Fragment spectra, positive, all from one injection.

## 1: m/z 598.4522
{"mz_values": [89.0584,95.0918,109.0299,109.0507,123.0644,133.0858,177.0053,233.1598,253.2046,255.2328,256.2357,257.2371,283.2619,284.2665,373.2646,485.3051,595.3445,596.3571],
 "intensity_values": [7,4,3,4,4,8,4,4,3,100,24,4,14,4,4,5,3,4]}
Tentative composition C30H64NO10+. (p = 0.55). RT 6.9 min.
Annotated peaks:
123.0644: C4H11O4+
133.0858: C6H13O3+
255.2328: C16H31O2+
283.2619: C18H35O2+

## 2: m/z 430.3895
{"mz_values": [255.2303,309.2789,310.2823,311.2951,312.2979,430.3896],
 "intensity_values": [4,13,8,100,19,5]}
Tentatively bis(2-hydroxyethyl)-methyl-(2-octadecanoyloxyethyl)azanium, CCCCCCCCCCCCCCCCCC(=O)OCC[N+](C)(CCO)CCO or a related isomer (C25H52NO4, [M]+). This scan alone may not settle the call. (p = 0.53). RT 6.8 min.
Candidates, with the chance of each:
0.53 bis(2-hydroxyethyl)-methyl-(2-octadecanoyloxyethyl)azanium, CCCCCCCCCCCCCCCCCC(=O)OCC[N+](C)(CCO)CCO as [M]+
0.03 2-(2-prop-2-enoxyethoxy)ethyl octadecanoate, C=CCOCCOCCOC(=O)CCCCCCCCCCCCCCCCC as [M+NH4]+
0.03 2-[2-[2-(methylamino)ethoxy]ethoxy]ethyl octadecanoate, CCCCCCCCCCCCCCCCCC(=O)OCCOCCOCCNC as [M+H]+
0.41 none of these
Annotated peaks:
311.2951: C20H39O2+
430.3896: C25H52NO4+ (precursor)

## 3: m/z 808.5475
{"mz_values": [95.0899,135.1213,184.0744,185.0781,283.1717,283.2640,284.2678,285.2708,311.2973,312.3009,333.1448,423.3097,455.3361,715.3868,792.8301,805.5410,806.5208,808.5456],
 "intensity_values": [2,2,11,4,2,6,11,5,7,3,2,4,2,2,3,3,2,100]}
Tentative composition C45H79NO9P+. RT 7.4 min.

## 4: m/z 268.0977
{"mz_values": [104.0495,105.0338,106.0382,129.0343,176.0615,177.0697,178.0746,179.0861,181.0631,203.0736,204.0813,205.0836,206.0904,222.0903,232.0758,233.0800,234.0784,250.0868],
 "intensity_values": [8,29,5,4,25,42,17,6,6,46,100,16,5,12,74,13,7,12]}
Reads as calcium adduct ion (CaC12H20O4+). (p = 0.65). RT 7.2 min.

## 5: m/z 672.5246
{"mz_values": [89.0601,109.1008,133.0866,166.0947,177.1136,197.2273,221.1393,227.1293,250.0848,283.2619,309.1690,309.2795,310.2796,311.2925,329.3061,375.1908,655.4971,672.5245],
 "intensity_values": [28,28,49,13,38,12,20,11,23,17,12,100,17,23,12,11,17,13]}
Tentative composition C34H74NO11+. (p = 0.58). RT 7.2 min.
Candidates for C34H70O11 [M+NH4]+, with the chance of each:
0.17 CCCCCCCCCCCCCCOCCOCCOCCOCCOCCOCCOCCOCCOCCOCCO
0.06 CCCCCCCCOCCOCCOCCOCCOCCOCCOCCOCCOCCOCCOCCCCCC
0.77 none of these
Annotated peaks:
89.0601: C4H9O2+
109.1008: C8H13+
133.0866: C6H13O3+
197.2273: C14H29+
221.1393: C10H21O5+
227.1293: C12H19O4+
283.2619: C18H35O2+
309.1690: C17H25O5+
309.2795: C20H37O2+
311.2925: C20H39O2+
329.3061: C20H41O3+
655.4971: C34H71O11+
672.5245: C34H74NO11+ (precursor)

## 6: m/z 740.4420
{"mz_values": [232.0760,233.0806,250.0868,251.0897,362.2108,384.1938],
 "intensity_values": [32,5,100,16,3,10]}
Tentative composition C48H58N3O4+. Another ion of the same compound would help confirm this. (p = 0.90). RT 7.3 min.
Annotated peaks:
232.0760: C16H10NO+
250.0868: C16H12NO2+

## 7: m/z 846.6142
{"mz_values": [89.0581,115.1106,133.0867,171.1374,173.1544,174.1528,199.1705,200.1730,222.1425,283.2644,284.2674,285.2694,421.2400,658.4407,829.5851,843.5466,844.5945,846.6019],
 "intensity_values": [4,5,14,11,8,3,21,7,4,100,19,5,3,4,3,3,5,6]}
Tentatively CCCCCCCCCCCCCCCC(=O)OCCOCCOCCOCCOCCOCCOCCOCCOCCOCCOCCOCCOCCO or a related isomer (C42H84O15, [M+NH4]+). This scan alone may not settle the call. (p = 0.69). RT 7.4 min.
Candidates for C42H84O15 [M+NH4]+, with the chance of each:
0.69 CCCCCCCCCCCCCCCC(=O)OCCOCCOCCOCCOCCOCCOCCOCCOCCOCCOCCOCCOCCO
0.31 none of these
Annotated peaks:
133.0867: C6H13O3+
171.1374: C10H19O2+
173.1544: C10H21O2+
199.1705: C12H23O2+
283.2644: C18H35O2+
658.4407: C31H64NO13+

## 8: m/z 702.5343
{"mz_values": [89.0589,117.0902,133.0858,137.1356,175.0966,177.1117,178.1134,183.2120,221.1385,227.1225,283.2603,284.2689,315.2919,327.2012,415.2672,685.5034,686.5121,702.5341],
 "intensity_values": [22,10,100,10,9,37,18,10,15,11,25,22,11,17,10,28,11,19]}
Likely formula C35H72O12 ([M+NH4]+, ion C35H76NO12+). (p = 0.87). RT 6.6 min.
Candidates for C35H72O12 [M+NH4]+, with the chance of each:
0.39 CCCCCCCCCCCCCOCCOCCOCCOCCOCCOCCOCCOCCOCCOCCOCCO
0.07 CC(C)CCCCCCCCCCOCCOCCOCCOCCOCCOCCOCCOCCOCCOCCOCCO
0.54 none of these
Annotated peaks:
89.0589: C4H9O2+
117.0902: C6H13O2+
133.0858: C6H13O3+
175.0966: C8H15O4+
177.1117: C8H17O4+
183.2120: C13H27+
221.1385: C10H21O5+
315.2919: C22H37N+•
327.2012: C14H31O8+
702.5341: C35H76NO12+ (precursor)

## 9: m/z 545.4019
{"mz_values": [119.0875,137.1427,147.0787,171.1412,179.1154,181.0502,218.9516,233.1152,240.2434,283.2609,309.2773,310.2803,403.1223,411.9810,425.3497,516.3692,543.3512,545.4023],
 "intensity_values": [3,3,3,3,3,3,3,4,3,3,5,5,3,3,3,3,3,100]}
Tentative composition C28H58NaO8+. Another ion of the same compound would help confirm this. RT 7.3 min.

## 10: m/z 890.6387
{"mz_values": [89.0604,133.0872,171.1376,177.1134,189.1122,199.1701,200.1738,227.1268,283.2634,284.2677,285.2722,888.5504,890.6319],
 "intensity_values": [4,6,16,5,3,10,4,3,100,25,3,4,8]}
Tentatively CCCCCCCCCCCCCCCC(=O)OCCOCCOCCOCCOCCOCCOCCOCCOCCOCCOCCOCCOCCOCCO or a related isomer (C44H88O16, [M+NH4]+). This scan alone may not settle the call. (p = 0.69). RT 7.4 min.
Candidates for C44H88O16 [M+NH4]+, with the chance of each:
0.69 CCCCCCCCCCCCCCCC(=O)OCCOCCOCCOCCOCCOCCOCCOCCOCCOCCOCCOCCOCCOCCO
0.31 none of these
Annotated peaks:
89.0604: C4H9O2+
171.1376: C10H19O2+
177.1134: C8H17O4+
199.1701: C12H23O2+
283.2634: C18H35O2+
890.6319: C44H92NO16+ (precursor)

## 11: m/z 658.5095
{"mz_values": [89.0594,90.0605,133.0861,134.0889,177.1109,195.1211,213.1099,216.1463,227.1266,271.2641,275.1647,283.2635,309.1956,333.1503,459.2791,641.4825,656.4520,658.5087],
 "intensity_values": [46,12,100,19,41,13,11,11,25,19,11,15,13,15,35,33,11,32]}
Likely formula C33H68O11 ([M+NH4]+, ion C33H72NO11+). (p = 0.74). RT 6.6 min.
Candidates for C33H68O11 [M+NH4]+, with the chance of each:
0.32 C13-Alcohol-10-ethoxylate, CCCCCCCCCCCCCOCCOCCOCCOCCOCCOCCOCCOCCOCCOCCO
0.68 none of these
Annotated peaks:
89.0594: C4H9O2+
133.0861: C6H13O3+
227.1266: C12H19O4+
271.2641: C17H35O2+
275.1647: C17H23O3+
283.2635: C18H35O2+
309.1956: C17H27NO4+•
459.2791: C20H43O11+
641.4825: C33H69O11+
658.5087: C33H72NO11+ (precursor)

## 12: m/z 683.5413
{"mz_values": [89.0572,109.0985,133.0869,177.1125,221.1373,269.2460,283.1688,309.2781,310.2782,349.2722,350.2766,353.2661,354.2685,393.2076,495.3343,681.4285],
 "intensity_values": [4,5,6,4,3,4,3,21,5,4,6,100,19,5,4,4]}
Composition C38H76NaO8+; not identified further. This scan alone may not settle the call. (p = 0.90). RT 7.1 min.
Annotated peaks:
353.2661: C19H38NaO4+

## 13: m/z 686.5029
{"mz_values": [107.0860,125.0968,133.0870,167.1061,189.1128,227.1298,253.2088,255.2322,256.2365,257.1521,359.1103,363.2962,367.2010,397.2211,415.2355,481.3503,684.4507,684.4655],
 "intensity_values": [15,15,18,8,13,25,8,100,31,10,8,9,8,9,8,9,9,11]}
Low-mass fragments fit 133.0870 C6H13O3+, 125.0968 C8H13O+, 107.0860 C8H11+. Possible markers: 133.0870 (polyethylene glycol unit). Formula: undetermined. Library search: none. RT 6.9 min.

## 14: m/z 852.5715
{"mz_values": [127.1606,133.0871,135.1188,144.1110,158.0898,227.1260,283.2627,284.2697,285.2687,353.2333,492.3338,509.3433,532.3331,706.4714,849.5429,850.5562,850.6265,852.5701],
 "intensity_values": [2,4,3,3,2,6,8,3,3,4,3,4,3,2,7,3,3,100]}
Formula: undetermined. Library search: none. RT 7.4 min.

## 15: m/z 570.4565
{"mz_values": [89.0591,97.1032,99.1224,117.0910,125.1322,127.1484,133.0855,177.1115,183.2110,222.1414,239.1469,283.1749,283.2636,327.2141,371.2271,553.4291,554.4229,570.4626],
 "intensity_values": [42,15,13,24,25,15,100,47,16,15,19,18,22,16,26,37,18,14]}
Tentative composition C29H64NO9+. (p = 0.58). RT 6.7 min.
Candidates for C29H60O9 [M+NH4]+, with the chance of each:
0.15 CCCCCCCCCCCCCOCCOCCOCCOCCOCCOCCOCCOCCO
0.85 none of these
Annotated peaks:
89.0591: C4H9O2+
117.0910: C6H13O2+
125.1322: C9H17+
127.1484: C9H19+
133.0855: C6H13O3+
177.1115: C8H17O4+
183.2110: C13H27+
222.1414: C17H18+•
283.1749: C12H27O7+
283.2636: C18H35O2+
371.2271: C16H35O9+
553.4291: C29H61O9+
554.4229: C28H60NO9+
570.4626: C29H64NO9+ (precursor)

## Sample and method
Organism: Homo sapiens
Mass spectrometer: maXis
Sample: material: face skin swab; method: reverse phase C18, ESI positive, maXis Impact HD; side: Left; time: clinic visit; clinical group: transplant recipients, chronic illness; treatment: immunosuppressant therapy after organ transplant; extract: methanol 100%
Title: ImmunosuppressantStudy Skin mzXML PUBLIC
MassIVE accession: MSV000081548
